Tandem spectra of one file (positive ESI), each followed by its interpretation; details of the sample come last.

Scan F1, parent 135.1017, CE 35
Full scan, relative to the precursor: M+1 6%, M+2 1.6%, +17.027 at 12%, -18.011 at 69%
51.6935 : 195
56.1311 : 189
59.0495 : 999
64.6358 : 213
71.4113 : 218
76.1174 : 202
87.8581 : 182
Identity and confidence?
The ion is C6H15O3+. This scan alone may not settle the call. Some main peaks are unassigned, so the spectrum may be mixed. RT = 1008 s

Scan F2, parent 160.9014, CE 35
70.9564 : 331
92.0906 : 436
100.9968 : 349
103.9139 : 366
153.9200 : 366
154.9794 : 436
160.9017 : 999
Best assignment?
Reads as inorganic or metal-containing ion. (p = 0.65). RT = 1010 s

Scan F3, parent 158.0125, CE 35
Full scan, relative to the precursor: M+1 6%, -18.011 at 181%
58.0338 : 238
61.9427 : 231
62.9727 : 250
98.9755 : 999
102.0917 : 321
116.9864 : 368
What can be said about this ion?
Reads as inorganic or metal-containing ion. (p = 0.80). RT = 1010 s

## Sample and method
Sample origin: Vibrio cholerae
Acquired on: Thermo Fusion Orbitrap
Material: bacterial cells
Method: hilic pos
Strain: N16961 background
Dataset: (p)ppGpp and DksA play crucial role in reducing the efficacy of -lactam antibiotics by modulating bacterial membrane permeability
